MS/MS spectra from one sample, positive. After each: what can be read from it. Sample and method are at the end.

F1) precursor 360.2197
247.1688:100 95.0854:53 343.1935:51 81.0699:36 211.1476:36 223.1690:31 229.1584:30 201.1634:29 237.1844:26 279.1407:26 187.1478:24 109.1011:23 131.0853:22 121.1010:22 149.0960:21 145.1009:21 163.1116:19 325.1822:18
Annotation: Tentative composition C18H34NO4S+. Estimated probability 0.76. Retention 259 s.
Annotated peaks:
  343.1935 = C18H31O4S+ loss of NH3
  325.1822 = C18H29O3S+ loss of H2O + NH3
  279.1407 = C16H23O2S+ loss of C2H11NO2
  247.1688 = C16H23O2+
  237.1844 = C15H25O2+
  229.1584 = C16H21O+
  223.1690 = C14H23O2+
  211.1476 = C16H19+
  201.1634 = C15H21+
  187.1478 = C14H19+
  163.1116 = C11H15O+
  149.0960 = C10H13O+
  145.1009 = C11H13+
  131.0853 = C10H11+
  121.1010 = C9H13+
  109.1011 = C8H13+
  95.0854 = C7H11+
  81.0699 = C6H9+

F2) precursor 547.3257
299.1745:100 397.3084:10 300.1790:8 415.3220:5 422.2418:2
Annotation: Ion C32H43N4O4+, likely [M+H]+ of C32H42N4O4; structure open. A better scan would help confirm this. Estimated probability 0.70. Retention 260 s.
Annotated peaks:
  299.1745 = C18H23N2O2+

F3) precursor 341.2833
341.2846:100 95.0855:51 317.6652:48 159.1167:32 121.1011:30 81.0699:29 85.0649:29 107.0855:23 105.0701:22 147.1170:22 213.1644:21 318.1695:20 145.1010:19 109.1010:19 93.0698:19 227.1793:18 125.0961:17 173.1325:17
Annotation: Tentative composition C24H37O+. A better scan would help confirm this. Estimated probability 0.75. Retention 264 s.
Annotated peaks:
  341.2846 = C24H37O+ (precursor)
  227.1793 = C17H23+
  213.1644 = C16H21+
  173.1325 = C13H17+
  159.1167 = C12H15+
  147.1170 = C11H15+
  145.1010 = C11H13+
  125.0961 = C8H13O+
  121.1011 = C9H13+
  109.1010 = C8H13+
  107.0855 = C8H11+
  105.0701 = C8H9+
  95.0855 = C7H11+
  93.0698 = C7H9+
  85.0649 = C5H9O+
  81.0699 = C6H9+

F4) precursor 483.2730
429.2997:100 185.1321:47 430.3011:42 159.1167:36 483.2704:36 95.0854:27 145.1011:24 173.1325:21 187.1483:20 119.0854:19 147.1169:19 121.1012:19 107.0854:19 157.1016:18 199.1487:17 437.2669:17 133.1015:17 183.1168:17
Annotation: The ion is C29H39O6+. Estimated probability 0.91. Retention 269 s.
Annotated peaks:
  483.2704 = C29H39O6+ (precursor)
  437.2669 = C28H37O4+ loss of CH2O2
  199.1487 = C15H19+
  187.1483 = C14H19+
  185.1321 = C14H17+
  183.1168 = C14H15+
  173.1325 = C13H17+
  159.1167 = C12H15+
  157.1016 = C12H13+
  147.1169 = C11H15+
  145.1011 = C11H13+
  133.1015 = C10H13+
  121.1012 = C9H13+
  119.0854 = C9H11+
  107.0854 = C8H11+
  95.0854 = C7H11+

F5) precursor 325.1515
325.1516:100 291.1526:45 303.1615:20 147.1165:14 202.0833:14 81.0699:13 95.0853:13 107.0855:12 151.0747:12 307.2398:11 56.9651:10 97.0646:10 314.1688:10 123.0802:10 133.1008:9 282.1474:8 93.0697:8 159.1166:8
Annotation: The ion is C17H22N2NaO3+. Another ion of the same compound would help confirm this. Estimated probability 0.97. Retention 273 s.
Annotated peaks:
  325.1516 = C17H22N2NaO3+ (precursor)
  282.1474 = C16H21NNaO2+ loss of HNCO
  202.0833 = C10H13NNaO2+
  159.1166 = C12H15+
  151.0747 = C9H11O2+
  147.1165 = C11H15+
  133.1008 = C10H13+
  123.0802 = C8H11O+
  107.0855 = C8H11+
  97.0646 = C6H9O+
  95.0853 = C7H11+
  93.0697 = C7H9+
  81.0699 = C6H9+

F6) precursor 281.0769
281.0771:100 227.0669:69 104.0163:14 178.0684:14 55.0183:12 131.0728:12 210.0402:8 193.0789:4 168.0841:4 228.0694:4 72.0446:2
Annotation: Formula candidates: C13H17N2OS2+, score 0.77; C12H13N2O6+, score 0.23. Top candidate: [M+H]+ of C13H16N2OS2. If C13H17N2OS2+: peaks explained: 227.0669 C10H15N2S2+, 210.0402 C10H12NS2+, 193.0789 C10H13N2S+, 178.0684 C10H12NS+, 168.0841 C9H14NS+, 104.0163 C3H6NOS+, 55.0183 C3H3O+. Retention 284 s.

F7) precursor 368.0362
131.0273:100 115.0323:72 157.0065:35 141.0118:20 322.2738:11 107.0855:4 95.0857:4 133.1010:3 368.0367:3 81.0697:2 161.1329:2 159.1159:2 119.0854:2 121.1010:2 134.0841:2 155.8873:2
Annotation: Ion C14H14N3O5S2+, likely [M+H]+ of C14H13N3O5S2; structure open. Estimated probability 0.88. Retention 287 s.
Annotated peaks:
  368.0367 = C14H14N3O5S2+ (precursor)
  157.0065 = C5H5N2O2S+
  141.0118 = C5H5N2OS+
  131.0273 = C4H7N2OS+
  115.0323 = C4H7N2S+
  107.0855 = C8H11+
Structure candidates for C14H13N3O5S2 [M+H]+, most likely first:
  19% 5'-hydroxymethyl-5'-desmethylmeloxicam, CN1C(C(=O)Nc2ncc(CO)s2)=C(O)c2ccccc2S1(=O)=O
  3% Cc1cnc(NC(=O)C2C(=O)c3c(O)cccc3S(=O)(=O)N2C)s1 (in silico)
  3% Cc1cnc(NC(=O)C2=C(O)c3cc(O)ccc3S(=O)(=O)N2C)s1 (in silico)
  3% CN1C(C(=O)Nc2ncc(CO)s2)C(=O)c2ccccc2S1(=O)=O (in silico)
  72% not listed

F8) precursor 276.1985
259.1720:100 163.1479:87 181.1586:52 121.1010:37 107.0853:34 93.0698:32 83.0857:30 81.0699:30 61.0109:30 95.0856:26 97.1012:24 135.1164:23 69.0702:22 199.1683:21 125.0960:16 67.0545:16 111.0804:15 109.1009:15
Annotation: Losses from the precursor: NH3 to 259.1720. Formula candidates: C14H30NO2S+, score 0.89. Top candidate: [M+H]+ of C14H29NO2S. If C14H30NO2S+: fragment formulas: 259.1720 C14H27O2S+, 199.1683 C12H23O2+, 181.1586 C12H21O+, 163.1479 C12H19+, 135.1164 C10H15+, 125.0960 C8H13O+, 121.1010 C9H13+, 111.0804 C7H11O+, 109.1009 C8H13+, 107.0853 C8H11+, 97.1012 C7H13+, 95.0856 C7H11+, 93.0698 C7H9+, 83.0857 C6H11+, 81.0699 C6H9+, 69.0702 C5H9+, 67.0545 C5H7+, 61.0109 C2H5S+. Retention 289 s.

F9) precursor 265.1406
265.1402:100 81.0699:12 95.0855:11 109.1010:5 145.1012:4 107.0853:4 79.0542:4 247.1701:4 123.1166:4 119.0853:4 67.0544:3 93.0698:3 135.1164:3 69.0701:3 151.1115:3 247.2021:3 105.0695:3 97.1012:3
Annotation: Ion C13H22NaO4+, likely [M+Na]+ of C13H22O4; structure open. A better scan would help confirm this. Estimated probability 0.72. Retention 302 s.
Annotated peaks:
  265.1402 = C13H22NaO4+ (precursor)
  151.1115 = C10H15O+
  145.1012 = C11H13+
  135.1164 = C10H15+
  123.1166 = C9H15+
  119.0853 = C9H11+
  109.1010 = C8H13+
  107.0853 = C8H11+
  105.0695 = C8H9+
  97.1012 = C7H13+
  95.0855 = C7H11+
  93.0698 = C7H9+
  81.0699 = C6H9+
  79.0542 = C6H7+
  69.0701 = C5H9+
  67.0544 = C5H7+

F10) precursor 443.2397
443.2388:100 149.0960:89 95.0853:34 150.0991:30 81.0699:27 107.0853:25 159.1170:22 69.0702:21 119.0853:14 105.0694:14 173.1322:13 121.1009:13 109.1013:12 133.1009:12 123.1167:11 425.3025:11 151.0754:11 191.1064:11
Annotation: Tentative composition C24H36NaO6+. Another ion of the same compound would help confirm this. Estimated probability 0.70. Retention 305 s.
Annotated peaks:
  443.2388 = C24H36NaO6+ (precursor)
  191.1064 = C12H15O2+
  173.1322 = C13H17+
  159.1170 = C12H15+
  151.0754 = C9H11O2+
  149.0960 = C10H13O+
  133.1009 = C10H13+
  123.1167 = C9H15+
  121.1009 = C9H13+
  119.0853 = C9H11+
  109.1013 = C8H13+
  107.0853 = C8H11+
  105.0694 = C8H9+
  95.0853 = C7H11+
  81.0699 = C6H9+
  69.0702 = C5H9+

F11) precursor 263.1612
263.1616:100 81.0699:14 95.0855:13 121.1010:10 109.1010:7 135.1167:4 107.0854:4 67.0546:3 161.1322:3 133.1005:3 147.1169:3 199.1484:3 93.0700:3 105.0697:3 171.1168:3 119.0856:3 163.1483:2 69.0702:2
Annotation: Tentative composition C14H24NaO3+. Estimated probability 0.72. Retention 306 s.
Annotated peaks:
  263.1616 = C14H24NaO3+ (precursor)
  171.1168 = C13H15+ loss of CH9NaO3
  163.1483 = C12H19+
  161.1322 = C12H17+
  147.1169 = C11H15+
  135.1167 = C10H15+
  133.1005 = C10H13+
  121.1010 = C9H13+
  119.0856 = C9H11+
  109.1010 = C8H13+
  107.0854 = C8H11+
  105.0697 = C8H9+
  95.0855 = C7H11+
  93.0700 = C7H9+
  81.0699 = C6H9+
  69.0702 = C5H9+
  67.0546 = C5H7+

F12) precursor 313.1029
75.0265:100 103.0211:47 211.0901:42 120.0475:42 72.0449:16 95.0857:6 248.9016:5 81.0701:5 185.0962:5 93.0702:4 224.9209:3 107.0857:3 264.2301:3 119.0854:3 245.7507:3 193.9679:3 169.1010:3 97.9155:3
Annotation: Small ions: 95.0857 C7H11+, 72.0449 C3H6NO+. Formula candidates: C14H21N2O2S2+, score 0.45. Retention 318 s.

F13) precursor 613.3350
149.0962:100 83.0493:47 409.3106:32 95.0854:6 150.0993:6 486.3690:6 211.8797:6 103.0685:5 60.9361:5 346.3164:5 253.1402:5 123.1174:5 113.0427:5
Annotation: Small ions: 149.0962 C10H13O+, 123.1174 C9H15+, 95.0854 C7H11+, 83.0493 C5H7O+. Retention 333 s.

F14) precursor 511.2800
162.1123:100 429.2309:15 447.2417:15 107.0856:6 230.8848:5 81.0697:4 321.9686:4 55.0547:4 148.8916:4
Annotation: Formula candidates: C29H39N2O6+, score 0.65. If C29H39N2O6+: fragment formulas: 162.1123 C7H16NO3+, 107.0856 C8H11+. Retention 334 s.

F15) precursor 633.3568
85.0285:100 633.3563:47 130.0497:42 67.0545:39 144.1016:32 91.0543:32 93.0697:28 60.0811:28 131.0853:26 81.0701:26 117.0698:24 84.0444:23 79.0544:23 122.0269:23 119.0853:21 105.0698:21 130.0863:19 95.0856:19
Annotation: Small ions: 144.1016 C7H14NO2+, 131.0853 C10H11+, 130.0863 C6H12NO2+, 130.0497 C5H8NO3+, 119.0853 C9H11+, 117.0698 C9H9+, 105.0698 C8H9+, 95.0856 C7H11+, 93.0697 C7H9+, 91.0543 C7H7+, 85.0285 C4H5O2+, 84.0444 C4H6NO+, 81.0701 C6H9+, 79.0544 C6H7+, 67.0545 C5H7+, 60.0811 C3H10N+. Formula candidates: C34H53N2O7S+, score 0.10. Retention 335 s.

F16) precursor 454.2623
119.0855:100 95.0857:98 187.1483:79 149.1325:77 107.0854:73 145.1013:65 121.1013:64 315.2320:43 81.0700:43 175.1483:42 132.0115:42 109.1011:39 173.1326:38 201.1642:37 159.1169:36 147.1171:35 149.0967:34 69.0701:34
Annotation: Tentative composition C24H40NO5S+. Estimated probability 0.80. Retention 337 s.
Annotated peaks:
  315.2320 = C21H31O2+
  201.1642 = C15H21+
  187.1483 = C14H19+
  175.1483 = C13H19+
  173.1326 = C13H17+
  159.1169 = C12H15+
  149.1325 = C11H17+
  149.0967 = C10H13O+
  147.1171 = C11H15+
  145.1013 = C11H13+
  132.0115 = C4H6NO2S+
  121.1013 = C9H13+
  119.0855 = C9H11+
  109.1011 = C8H13+
  107.0854 = C8H11+
  95.0857 = C7H11+
  81.0700 = C6H9+
  69.0701 = C5H9+

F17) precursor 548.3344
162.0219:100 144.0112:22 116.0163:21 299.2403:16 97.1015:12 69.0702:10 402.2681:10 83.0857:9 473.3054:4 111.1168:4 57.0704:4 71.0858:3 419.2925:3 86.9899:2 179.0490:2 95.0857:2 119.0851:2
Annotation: Small ions: 97.1015 C7H13+, 83.0857 C6H11+, 69.0702 C5H9+. Retention 339 s.

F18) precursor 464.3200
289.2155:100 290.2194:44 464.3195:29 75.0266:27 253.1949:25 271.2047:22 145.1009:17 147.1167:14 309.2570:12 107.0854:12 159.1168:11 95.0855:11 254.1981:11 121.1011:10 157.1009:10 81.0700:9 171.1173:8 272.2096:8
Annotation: Small ions: 171.1173 C13H15+, 159.1168 C12H15+, 157.1009 C12H13+, 147.1167 C11H15+, 145.1009 C11H13+, 121.1011 C9H13+, 107.0854 C8H11+, 95.0855 C7H11+, 81.0700 C6H9+. Retention 339 s.

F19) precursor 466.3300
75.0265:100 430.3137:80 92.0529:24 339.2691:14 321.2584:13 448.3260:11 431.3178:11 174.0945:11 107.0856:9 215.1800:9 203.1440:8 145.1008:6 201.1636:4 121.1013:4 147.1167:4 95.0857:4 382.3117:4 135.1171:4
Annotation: Small ions: 145.1008 C11H13+, 107.0856 C8H11+. Retention 358 s.

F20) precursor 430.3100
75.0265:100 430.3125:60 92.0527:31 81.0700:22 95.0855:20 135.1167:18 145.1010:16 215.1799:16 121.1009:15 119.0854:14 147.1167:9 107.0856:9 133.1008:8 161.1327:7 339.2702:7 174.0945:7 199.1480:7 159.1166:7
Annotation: Small ions: 161.1327 C12H17+, 159.1166 C12H15+, 147.1167 C11H15+, 145.1010 C11H13+, 135.1167 C10H15+, 133.1008 C10H13+, 121.1009 C9H13+, 119.0854 C9H11+, 107.0856 C8H11+, 95.0855 C7H11+, 81.0700 C6H9+. Retention 359 s.

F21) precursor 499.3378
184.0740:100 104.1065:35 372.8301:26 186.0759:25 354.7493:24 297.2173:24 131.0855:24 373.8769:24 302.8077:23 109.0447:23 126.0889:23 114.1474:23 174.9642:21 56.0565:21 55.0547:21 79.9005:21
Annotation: Small ions: 131.0855 C10H11+, 104.1065 C5H14NO+, 55.0547 C4H7+. Retention 375 s.

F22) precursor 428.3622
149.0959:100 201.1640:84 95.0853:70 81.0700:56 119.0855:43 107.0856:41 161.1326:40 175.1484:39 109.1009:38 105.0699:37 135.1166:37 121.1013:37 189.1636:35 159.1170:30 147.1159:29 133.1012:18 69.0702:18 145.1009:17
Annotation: Small ions: 161.1326 C12H17+, 159.1170 C12H15+, 149.0959 C10H13O+, 145.1009 C11H13+, 135.1166 C10H15+, 133.1012 C10H13+, 121.1013 C9H13+, 119.0855 C9H11+, 109.1009 C8H13+, 107.0856 C8H11+, 105.0699 C8H9+, 95.0853 C7H11+, 81.0700 C6H9+, 69.0702 C5H9+. Formula candidates: C27H46N3O+, score 0.42. Retention 387 s.

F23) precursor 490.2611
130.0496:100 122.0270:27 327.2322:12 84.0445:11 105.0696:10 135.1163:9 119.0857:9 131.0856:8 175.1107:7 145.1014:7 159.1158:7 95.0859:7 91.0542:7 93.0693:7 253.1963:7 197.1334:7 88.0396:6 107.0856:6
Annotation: Tentative composition C27H40NO5S+. Estimated probability 0.62. Retention 389 s.
Annotated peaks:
  327.2322 = C22H31O2+
  175.1107 = C12H15O+
  159.1158 = C12H15+
  145.1014 = C11H13+
  135.1163 = C10H15+
  131.0856 = C10H11+
  130.0496 = C5H8NO3+
  122.0270 = C3H8NO2S+
  119.0857 = C9H11+
  107.0856 = C8H11+
  105.0696 = C8H9+
  95.0859 = C7H11+
  93.0693 = C7H9+
  91.0542 = C7H7+
  88.0396 = C3H6NO2+
  84.0445 = C4H6NO+

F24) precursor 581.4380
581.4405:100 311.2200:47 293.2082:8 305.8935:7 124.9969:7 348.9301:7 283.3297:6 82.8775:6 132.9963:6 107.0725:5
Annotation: Tentative composition C32H62NaO7+. Estimated probability 0.65. Retention 390 s.
Annotated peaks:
  581.4405 = C32H62NaO7+ (precursor)
  311.2200 = C16H32NaO4+
  293.2082 = C16H30NaO3+
Structure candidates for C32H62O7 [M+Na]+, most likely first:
  11% CCCCCCCCOC1(C(C)OC(C)C2(OCCCCCCCC)CCC(COC)O2)CCC(COC)O1
  89% not listed

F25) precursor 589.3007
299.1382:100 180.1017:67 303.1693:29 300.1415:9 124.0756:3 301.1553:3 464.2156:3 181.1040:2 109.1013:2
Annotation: [M+H]+ of C33H40N4O6; a weak lead is C=CC1=C(C)C(Cc2[nH]c(Cc3[nH]c(C=C4NC(=O)C(C)=C4CC)c(C)c3CCC(=O)O)c(CCC(=O)O)c2C)NC1=O or something close to it. Estimated probability 0.51. Retention 391 s.
Annotated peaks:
  303.1693 = C17H23N2O3+
  299.1382 = C17H19N2O3+
  180.1017 = C10H14NO2+

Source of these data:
Organism: Mus musculus
Mass spectrometer: Q Exactive
Time: surgery
Sleep: ad libitum
Treatment: MV
Material: stool
Latitude and longitude as deposited: 42.06 N, 87.67 W
Extract: methanol-water (1:1)
Method: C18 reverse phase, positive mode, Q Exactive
Strain: C57BL/6N
Project: ONR Primary - Stool
